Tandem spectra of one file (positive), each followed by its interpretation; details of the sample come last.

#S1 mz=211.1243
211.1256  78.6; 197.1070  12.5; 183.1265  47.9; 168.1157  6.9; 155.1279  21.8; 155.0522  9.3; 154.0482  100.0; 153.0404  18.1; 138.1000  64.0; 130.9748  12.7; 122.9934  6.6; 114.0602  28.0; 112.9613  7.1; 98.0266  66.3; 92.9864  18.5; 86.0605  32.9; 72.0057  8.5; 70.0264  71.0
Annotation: No annotation. tR 4.7 min.

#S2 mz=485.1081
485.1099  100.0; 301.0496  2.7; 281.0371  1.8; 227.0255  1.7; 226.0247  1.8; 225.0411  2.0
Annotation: Likely siloxane background ion. This scan alone may not settle the call. tR 5.8 min.

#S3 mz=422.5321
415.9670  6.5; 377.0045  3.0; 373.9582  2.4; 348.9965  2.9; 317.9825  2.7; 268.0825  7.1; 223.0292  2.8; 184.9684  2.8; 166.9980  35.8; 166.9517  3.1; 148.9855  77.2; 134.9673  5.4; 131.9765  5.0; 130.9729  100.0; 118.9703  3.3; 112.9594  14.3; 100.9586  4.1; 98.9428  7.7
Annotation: Likely inorganic or metal-containing ion. tR 4.3 min.

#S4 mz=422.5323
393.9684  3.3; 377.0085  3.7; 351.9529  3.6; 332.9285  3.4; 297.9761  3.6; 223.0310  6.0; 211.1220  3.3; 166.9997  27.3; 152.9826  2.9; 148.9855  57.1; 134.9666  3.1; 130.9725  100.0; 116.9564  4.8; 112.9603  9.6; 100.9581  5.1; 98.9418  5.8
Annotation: Likely inorganic or metal-containing ion. tR 4.9 min.

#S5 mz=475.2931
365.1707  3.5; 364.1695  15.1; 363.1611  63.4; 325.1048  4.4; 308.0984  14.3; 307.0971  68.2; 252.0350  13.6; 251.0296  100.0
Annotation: Best ion formula, uncertain: C26H35N8O+. This ion alone may not settle the call. Much of the strong signal is not assigned to this ion. tR 5.9 min.

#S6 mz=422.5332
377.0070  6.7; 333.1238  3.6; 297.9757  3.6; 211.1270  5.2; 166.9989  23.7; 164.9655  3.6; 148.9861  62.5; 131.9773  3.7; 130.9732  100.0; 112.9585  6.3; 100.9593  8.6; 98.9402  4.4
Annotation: Likely inorganic or metal-containing ion. tR 5.0 min.

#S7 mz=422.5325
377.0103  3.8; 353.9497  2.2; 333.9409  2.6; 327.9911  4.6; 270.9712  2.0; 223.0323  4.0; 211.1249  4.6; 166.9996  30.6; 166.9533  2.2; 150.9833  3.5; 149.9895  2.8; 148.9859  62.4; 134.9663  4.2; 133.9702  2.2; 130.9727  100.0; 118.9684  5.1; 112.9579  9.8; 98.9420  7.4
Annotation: Likely inorganic or metal-containing ion. tR 4.4 min.

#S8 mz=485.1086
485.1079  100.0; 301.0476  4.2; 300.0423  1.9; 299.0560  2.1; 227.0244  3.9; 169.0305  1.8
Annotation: Likely siloxane background ion. This scan alone may not settle the call. tR 5.8 min.

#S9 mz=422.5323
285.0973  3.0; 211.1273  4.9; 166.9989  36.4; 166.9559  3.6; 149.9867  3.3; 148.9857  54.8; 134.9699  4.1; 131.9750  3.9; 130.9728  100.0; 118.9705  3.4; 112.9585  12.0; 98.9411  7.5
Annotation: Likely inorganic or metal-containing ion. tR 4.9 min.

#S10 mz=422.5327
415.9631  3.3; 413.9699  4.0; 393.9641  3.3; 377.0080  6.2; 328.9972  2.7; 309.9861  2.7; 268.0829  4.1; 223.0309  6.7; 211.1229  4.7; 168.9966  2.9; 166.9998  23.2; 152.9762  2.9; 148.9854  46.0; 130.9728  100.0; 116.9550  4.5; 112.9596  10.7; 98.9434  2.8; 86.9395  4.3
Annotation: Likely inorganic or metal-containing ion. tR 4.3 min.

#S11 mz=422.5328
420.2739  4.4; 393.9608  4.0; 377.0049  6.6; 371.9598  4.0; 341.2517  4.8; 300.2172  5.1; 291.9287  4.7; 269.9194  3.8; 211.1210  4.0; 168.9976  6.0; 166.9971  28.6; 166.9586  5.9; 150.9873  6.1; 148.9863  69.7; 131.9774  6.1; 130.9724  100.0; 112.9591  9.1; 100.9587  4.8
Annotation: Likely inorganic or metal-containing ion. tR 5.0 min.

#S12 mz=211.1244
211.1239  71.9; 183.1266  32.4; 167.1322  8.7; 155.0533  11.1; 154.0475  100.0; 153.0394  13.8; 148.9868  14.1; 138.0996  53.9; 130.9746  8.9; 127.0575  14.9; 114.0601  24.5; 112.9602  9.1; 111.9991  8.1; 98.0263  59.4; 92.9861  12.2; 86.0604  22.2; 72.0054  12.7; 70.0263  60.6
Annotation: Not annotated. tR 4.7 min.

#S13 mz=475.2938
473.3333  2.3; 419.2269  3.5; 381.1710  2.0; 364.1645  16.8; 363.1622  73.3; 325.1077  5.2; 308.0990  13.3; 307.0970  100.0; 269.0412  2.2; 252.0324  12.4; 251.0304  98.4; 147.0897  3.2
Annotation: Best ion formula, uncertain: C26H35N8O+. This ion alone may not settle the call. Much of the strong signal is not assigned to this ion. tR 5.7 min.

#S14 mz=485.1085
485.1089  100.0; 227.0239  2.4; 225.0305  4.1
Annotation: Likely siloxane background ion. This scan alone may not settle the call. tR 5.8 min.

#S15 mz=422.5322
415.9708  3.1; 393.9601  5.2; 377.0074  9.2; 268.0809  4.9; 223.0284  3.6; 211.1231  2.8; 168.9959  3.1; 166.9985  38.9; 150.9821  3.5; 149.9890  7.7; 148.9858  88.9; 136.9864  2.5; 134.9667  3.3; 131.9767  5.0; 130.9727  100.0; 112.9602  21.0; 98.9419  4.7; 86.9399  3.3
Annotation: Likely inorganic or metal-containing ion. tR 4.3 min.

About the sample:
Acquired on: impact HD
Sample metadata: run type: pooled QC
Study: Human Skin Microbiome Isolates
Accession: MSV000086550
